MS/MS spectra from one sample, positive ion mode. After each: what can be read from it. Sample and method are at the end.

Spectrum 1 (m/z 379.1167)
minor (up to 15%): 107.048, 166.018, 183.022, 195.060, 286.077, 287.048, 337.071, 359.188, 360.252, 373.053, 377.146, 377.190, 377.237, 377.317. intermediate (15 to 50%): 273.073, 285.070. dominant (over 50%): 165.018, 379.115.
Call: Ion formula probably C22H19O6+. Elutes at 318 s.
Candidates for C22H18O6 [M+H]+, with the chance of each: 0.20 O=C1CC(c2ccc(O)cc2)Oc2c(Cc3ccc(O)cc3)c(O)cc(O)c21; 0.80 other
Peak formulas, by exact mass: 379.115 = precursor; 337.071 = C19H13O6+ (loss of C3H6); 273.073 = C15H13O5+ (loss of C7H6O); 165.018 = C8H5O4+; 107.048 = C7H7O+

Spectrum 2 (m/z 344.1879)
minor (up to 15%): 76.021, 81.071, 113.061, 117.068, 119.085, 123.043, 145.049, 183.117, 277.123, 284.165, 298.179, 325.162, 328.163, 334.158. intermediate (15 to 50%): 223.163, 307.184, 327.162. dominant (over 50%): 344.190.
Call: Ion formula probably C17H30NO4S+. A better scan would help confirm this. Elutes at 319 s.

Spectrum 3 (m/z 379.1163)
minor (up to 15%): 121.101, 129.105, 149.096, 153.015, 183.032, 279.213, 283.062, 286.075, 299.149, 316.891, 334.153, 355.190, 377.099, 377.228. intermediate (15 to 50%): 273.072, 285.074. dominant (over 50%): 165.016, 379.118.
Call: Ion formula probably C22H19O6+. A better scan would help confirm this. Elutes at 319 s.

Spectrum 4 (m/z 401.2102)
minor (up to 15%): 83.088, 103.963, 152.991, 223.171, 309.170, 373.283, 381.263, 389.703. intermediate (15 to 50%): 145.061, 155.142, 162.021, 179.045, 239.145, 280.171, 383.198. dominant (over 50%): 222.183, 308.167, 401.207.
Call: Ion C19H33N2O5S+, likely [M+H]+ of C19H32N2O5S; structure open. A better scan would help confirm this. Elutes at 319 s.
Peak formulas, by exact mass: 401.207 = precursor; 383.198 = C19H31N2O4S+ (loss of H2O); 308.167 = C17H26NO2S+ (loss of C2H7NO3); 280.171 = C16H26NOS+ (loss of C3H7NO4); 239.145 = C14H23OS+ (loss of C5H10N2O4); 222.183 = C14H24NO+ (loss of C5H9NO4S); 179.045 = C8H7N2O3+; 162.021 = C5H8NO3S+; 155.142 = C10H19O+; 145.061 = C5H9N2O3+

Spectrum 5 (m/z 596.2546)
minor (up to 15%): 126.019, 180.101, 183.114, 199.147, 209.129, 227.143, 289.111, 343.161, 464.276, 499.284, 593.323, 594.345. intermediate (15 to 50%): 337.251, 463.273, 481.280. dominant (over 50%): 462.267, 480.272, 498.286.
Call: Tentatively 3-Sulfocholyltaurine, CC(CCC(=O)NCCS(=O)(=O)O)C1CCC2C3C(O)CC4CC(OS(=O)(=O)O)CCC4(C)C3CC(O)C12C or a related isomer (C26H45NO10S2, [M+H]+). Likely class: Steroids and steroid derivatives. Elutes at 319 s.
Candidates for C26H45NO10S2 [M+H]+, with the chance of each: 0.32 3-Sulfocholyltaurine, CC(CCC(=O)NCCS(=O)(=O)O)C1CCC2C3C(O)CC4CC(OS(=O)(=O)O)CCC4(C)C3CC(O)C12C; 0.07 CC(CCC(=O)NCCS(=O)(=O)O)C1CCC2C3C(OS(=O)(=O)O)CC4CC(O)CCC4(C)C3CC(O)C12C; 0.03 CC(CCC(=O)NCCS(=O)(=O)O)C1CCC2C3C(OS(=O)(=O)O)C(O)C4CC(O)CCC4(C)C3CCC12C; 0.58 other
Peak formulas, by exact mass: 499.284 = C26H43O9+ (loss of H3NOS2); 498.286 = C26H44NO6S+ (loss of H2O4S); 337.251 = C24H33O+; 227.143 = C16H19O+; 199.147 = C15H19+; 180.101 = C10H14NO2+; 126.019 = C5H4NO3+

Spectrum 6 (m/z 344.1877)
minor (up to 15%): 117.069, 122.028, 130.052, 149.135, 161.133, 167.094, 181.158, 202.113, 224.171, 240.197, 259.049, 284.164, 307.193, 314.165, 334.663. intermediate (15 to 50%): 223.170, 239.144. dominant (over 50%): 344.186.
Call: Ion formula probably C17H30NO4S+. A better scan would help confirm this. Elutes at 320 s.

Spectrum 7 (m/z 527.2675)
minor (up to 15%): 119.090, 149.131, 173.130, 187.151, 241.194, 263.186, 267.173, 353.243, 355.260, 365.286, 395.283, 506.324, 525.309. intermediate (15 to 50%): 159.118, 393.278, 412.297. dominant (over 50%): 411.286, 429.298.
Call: Ion formula probably C27H43O8S+. Elutes at 320 s.
Peak formulas, by exact mass: 429.298 = C27H41O4+ (loss of H2O4S); 393.278 = C24H41O2S+ (loss of C3H2O6); 355.260 = C24H35O2+ (loss of C3H8O6S); 353.243 = C24H33O2+ (loss of C3H10O6S); 267.173 = C19H23O+; 263.186 = C13H27O5+; 241.194 = C18H25+; 187.151 = C11H23S+; 149.131 = C11H17+

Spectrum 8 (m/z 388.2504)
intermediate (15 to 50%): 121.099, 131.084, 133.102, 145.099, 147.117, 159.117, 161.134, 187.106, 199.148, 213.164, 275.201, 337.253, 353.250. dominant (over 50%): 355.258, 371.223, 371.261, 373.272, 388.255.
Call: Losses from the precursor: NH3 to 371.223. Low-mass fragments fit 159.117 C12H15+, 147.117 C11H15+, 133.102 C10H13+. Elutes at 321 s.

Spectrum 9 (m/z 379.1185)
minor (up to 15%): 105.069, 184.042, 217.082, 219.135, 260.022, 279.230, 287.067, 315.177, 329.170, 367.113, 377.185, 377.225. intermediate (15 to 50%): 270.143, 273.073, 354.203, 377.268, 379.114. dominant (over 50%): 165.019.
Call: Ion formula probably C22H19O6+. A better scan would help confirm this. Elutes at 321 s.

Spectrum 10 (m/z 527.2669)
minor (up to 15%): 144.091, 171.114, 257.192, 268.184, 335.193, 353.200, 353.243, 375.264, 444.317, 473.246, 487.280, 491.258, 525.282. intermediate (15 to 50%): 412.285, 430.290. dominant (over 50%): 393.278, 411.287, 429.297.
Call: Ion formula probably C27H43O8S+. A better scan would help confirm this. Elutes at 322 s.
Peak formulas, by exact mass: 491.258 = C27H39O8+ (loss of H4S); 429.297 = C27H41O4+ (loss of H2O4S); 411.287 = C24H43O3S+ (loss of C3O5); 393.278 = C24H41O2S+ (loss of C3H2O6); 353.243 = C24H33O2+ (loss of C3H10O6S); 353.200 = C16H33O6S+ (loss of C11H10O2); 257.192 = C15H29OS+

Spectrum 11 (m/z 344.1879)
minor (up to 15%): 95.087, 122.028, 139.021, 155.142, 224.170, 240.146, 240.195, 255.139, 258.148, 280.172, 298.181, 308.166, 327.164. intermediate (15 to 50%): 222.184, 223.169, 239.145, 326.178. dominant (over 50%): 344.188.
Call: Ion C17H30NO4S+, likely [M+H]+ of C17H29NO4S; structure open. Elutes at 323 s.
Peak formulas, by exact mass: 344.188 = precursor; 327.164 = C17H27O4S+ (loss of NH3); 326.178 = C17H28NO3S+ (loss of H2O); 308.166 = C17H26NO2S+ (loss of 2 H2O); 298.181 = C16H28NO2S+ (loss of CH2O2); 280.172 = C16H26NOS+ (loss of CH2O2 + H2O); 258.148 = C16H20NO2+ (loss of CH10O2S); 255.139 = C14H23O2S+ (loss of C3H7NO2); 240.195 = C14H26NO2+ (loss of C3H4O2S); 239.145 = C14H23OS+ (loss of C3H7NO3); 223.169 = C14H23O2+ (loss of C3H7NO2S); 222.184 = C14H24NO+ (loss of C3H6O3S); 155.142 = C10H19O+ (loss of C7H11NO3S); 139.021 = C7H7OS+; 122.028 = C3H8NO2S+

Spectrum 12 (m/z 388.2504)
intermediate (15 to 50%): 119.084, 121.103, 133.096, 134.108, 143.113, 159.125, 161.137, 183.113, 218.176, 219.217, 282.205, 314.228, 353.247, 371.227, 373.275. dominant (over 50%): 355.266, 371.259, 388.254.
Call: Low-mass fragments fit 133.096 C5H13N2O2+. Elutes at 323 s.

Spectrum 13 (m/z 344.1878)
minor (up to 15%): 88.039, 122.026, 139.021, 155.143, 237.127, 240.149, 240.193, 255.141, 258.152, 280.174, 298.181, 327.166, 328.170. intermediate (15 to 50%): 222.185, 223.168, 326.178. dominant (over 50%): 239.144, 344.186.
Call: Ion C17H30NO4S+, likely [M+H]+ of C17H29NO4S; structure open. Elutes at 324 s.
Peak formulas, by exact mass: 344.186 = precursor; 326.178 = C17H28NO3S+ (loss of H2O); 298.181 = C16H28NO2S+ (loss of CH2O2); 280.174 = C16H26NOS+ (loss of CH2O2 + H2O); 258.152 = C13H24NO2S+ (loss of C4H6O2); 255.141 = C14H23O2S+ (loss of C3H7NO2); 240.193 = C14H26NO2+ (loss of C3H4O2S); 239.144 = C14H23OS+ (loss of C3H7NO3); 223.168 = C14H23O2+ (loss of C3H7NO2S); 222.185 = C14H24NO+ (loss of C3H6O3S); 155.143 = C10H19O+ (loss of C7H11NO3S); 139.021 = C7H7OS+; 122.026 = C3H8NO2S+; 88.039 = C3H6NO2+

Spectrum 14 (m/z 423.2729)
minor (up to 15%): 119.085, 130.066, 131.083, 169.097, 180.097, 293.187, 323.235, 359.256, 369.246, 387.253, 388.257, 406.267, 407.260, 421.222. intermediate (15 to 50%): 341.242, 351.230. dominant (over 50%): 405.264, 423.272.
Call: Ion C24H39O6+, likely [M+H]+ of C24H38O6; structure open. Elutes at 324 s.
Peak formulas, by exact mass: 423.272 = precursor; 405.264 = C24H37O5+ (loss of H2O); 387.253 = C24H35O4+ (loss of 2 H2O); 359.256 = C23H35O3+ (loss of CH2O2 + H2O); 351.230 = C24H31O2+ (loss of H8O4); 323.235 = C23H31O+ (loss of CH8O5); 293.187 = C21H25O+ (loss of C3H14O5); 119.085 = C9H11+

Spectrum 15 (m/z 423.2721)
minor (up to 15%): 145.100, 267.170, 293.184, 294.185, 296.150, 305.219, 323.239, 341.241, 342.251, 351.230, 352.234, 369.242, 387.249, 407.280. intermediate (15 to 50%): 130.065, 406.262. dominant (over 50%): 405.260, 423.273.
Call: Ion C24H39O6+, likely [M+H]+ of C24H38O6; structure open. Elutes at 325 s.
Peak formulas, by exact mass: 423.273 = precursor; 405.260 = C24H37O5+ (loss of H2O); 387.249 = C24H35O4+ (loss of 2 H2O); 369.242 = C24H33O3+ (loss of 3 H2O); 351.230 = C24H31O2+ (loss of H8O4); 323.239 = C16H35O6+ (loss of C8H4)

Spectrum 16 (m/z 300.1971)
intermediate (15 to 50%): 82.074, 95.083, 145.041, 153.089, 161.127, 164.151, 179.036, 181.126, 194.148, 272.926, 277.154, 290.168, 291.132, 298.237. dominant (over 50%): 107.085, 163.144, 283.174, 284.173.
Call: Ion formula probably C16H30NO2S+. A better scan would help confirm this. Much of the strong signal is not assigned to this ion. Elutes at 326 s.

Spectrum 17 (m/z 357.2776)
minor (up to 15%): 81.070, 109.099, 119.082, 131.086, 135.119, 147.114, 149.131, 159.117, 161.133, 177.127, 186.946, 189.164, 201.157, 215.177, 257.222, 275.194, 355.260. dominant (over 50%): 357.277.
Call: Ion formula C24H37O2+; adduct and structure open. Elutes at 327 s.

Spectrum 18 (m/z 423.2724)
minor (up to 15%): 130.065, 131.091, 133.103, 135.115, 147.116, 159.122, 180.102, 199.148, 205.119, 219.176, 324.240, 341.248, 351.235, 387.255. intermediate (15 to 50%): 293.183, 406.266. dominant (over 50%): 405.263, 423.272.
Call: Ion formula C24H39O6+; adduct and structure open. Elutes at 327 s.

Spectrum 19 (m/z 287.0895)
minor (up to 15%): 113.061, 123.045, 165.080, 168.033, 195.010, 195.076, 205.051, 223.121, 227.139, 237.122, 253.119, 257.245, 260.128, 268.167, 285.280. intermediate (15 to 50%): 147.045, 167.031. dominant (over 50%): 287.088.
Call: Ion formula C16H15O5+; adduct and structure open. A better scan would help confirm this. Elutes at 328 s.

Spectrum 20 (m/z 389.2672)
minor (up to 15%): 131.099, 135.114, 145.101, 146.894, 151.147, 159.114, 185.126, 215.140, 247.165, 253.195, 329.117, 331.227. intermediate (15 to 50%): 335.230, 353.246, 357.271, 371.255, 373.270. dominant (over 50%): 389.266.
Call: Ion formula C24H37O4+; adduct and structure open. May be an in-source fragment. Elutes at 329 s.

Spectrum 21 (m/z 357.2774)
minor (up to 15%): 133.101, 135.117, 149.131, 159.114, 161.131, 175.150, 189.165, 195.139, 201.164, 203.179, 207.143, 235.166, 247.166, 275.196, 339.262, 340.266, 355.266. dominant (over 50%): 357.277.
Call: Ion formula C24H37O2+; adduct and structure open. Elutes at 329 s.

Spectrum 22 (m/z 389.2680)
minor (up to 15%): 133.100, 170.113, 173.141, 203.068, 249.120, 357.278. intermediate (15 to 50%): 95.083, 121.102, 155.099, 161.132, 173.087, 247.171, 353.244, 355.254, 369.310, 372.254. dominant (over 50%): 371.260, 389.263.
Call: Ion formula C24H37O4+; adduct and structure open. May be an in-source fragment. Elutes at 330 s.

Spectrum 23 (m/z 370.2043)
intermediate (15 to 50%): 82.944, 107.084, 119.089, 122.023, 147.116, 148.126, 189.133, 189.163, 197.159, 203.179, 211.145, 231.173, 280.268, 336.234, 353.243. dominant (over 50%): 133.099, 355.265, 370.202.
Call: Ion formula probably C19H32NO4S+. This spectrum alone may not be enough to confirm it. Elutes at 331 s.

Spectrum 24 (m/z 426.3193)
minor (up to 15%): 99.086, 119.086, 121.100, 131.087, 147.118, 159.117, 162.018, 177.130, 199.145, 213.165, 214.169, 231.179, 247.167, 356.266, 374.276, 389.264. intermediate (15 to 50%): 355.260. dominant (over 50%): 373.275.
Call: Likely cholic acid, CC(CCC(=O)O)C1CCC2C3C(O)CC4CC(O)CCC4(C)C3CC(O)C12C or a close isomer (C24H40O5, [M+NH4]+). Likely class: Steroids and steroid derivatives. Elutes at 332 s.
Candidates for C24H40O5 [M+NH4]+, with the chance of each: 0.35 cholic acid, CC(CCC(=O)O)C1CCC2C3C(O)CC4CC(O)CCC4(C)C3CC(O)C12C; 0.16 Muricholic acid, CC(CCC(=O)O)C1CCC2C3C(O)C(O)C4CC(O)CCC4(C)C3CCC12C; 0.05 1,3,12-Trihydroxycholan-24-oic acid, CC(CCC(=O)O)C1CCC2C3CCC4CC(O)CC(O)C4(C)C3CC(O)C12C; 0.04 avicholic acid, CC(CCC(=O)O)C1C(O)CC2C3C(O)CC4CC(O)CCC4(C)C3CCC21C; 0.04 6a,12a-Dihydroxylithocholic acid, CC(CCC(=O)O)C1CCC2C3CC(O)C4CC(O)CCC4(C)C3CC(O)C12C; 0.36 other
Peak formulas, by exact mass: 373.275 = C24H37O3+ (loss of 2 H2O + NH3); 355.260 = C24H35O2+ (loss of H9NO3); 159.117 = C12H15+; 121.100 = C9H13+; 119.086 = C9H11+

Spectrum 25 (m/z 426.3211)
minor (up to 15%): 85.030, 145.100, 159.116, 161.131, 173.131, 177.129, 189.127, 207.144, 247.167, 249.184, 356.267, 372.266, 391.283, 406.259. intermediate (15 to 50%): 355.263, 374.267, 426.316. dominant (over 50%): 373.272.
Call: Likely cholic acid, CC(CCC(=O)O)C1CCC2C3C(O)CC4CC(O)CCC4(C)C3CC(O)C12C or a close isomer (C24H40O5, [M+NH4]+). Likely class: Steroids and steroid derivatives. Elutes at 333 s.
Candidates for C24H40O5 [M+NH4]+, with the chance of each: 0.27 Muricholic acid, CC(CCC(=O)O)C1CCC2C3C(O)C(O)C4CC(O)CCC4(C)C3CCC12C; 0.13 3beta,5alpha,6beta-Trihydroxycholan-24-oic Acid, CC(CCC(=O)O)C1CCC2C3CC(O)C4(O)CC(O)CCC4(C)C3CCC12C; 0.09 cholic acid, CC(CCC(=O)O)C1CCC2C3C(O)CC4CC(O)CCC4(C)C3CC(O)C12C; 0.09 3a,4b,7a-trihydroxy-5b-cholanoic acid, CC(CCC(=O)O)C1CCC2C3C(O)CC4C(O)C(O)CCC4(C)C3CCC12C; 0.06 1,3,12-Trihydroxycholan-24-oic acid, CC(CCC(=O)O)C1CCC2C3CCC4CC(O)CC(O)C4(C)C3CC(O)C12C; 0.36 other
Peak formulas, by exact mass: 426.316 = precursor; 391.283 = C24H39O4+ (loss of H2O + NH3); 374.267 = C23H36NO3+ (loss of CH8O2); 373.272 = C24H37O3+ (loss of 2 H2O + NH3); 355.263 = C24H35O2+ (loss of H9NO3); 249.184 = C16H25O2+ (loss of C8H19NO3); 189.127 = C13H17O+; 173.131 = C13H17+; 161.131 = C12H17+; 159.116 = C12H15+; 145.100 = C11H13+

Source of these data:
Organism: Mus musculus
Instrument: maXis
Preparation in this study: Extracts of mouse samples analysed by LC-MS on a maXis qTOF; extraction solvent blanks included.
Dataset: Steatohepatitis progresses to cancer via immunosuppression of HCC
Tags: HCC, NAFLD, NASH
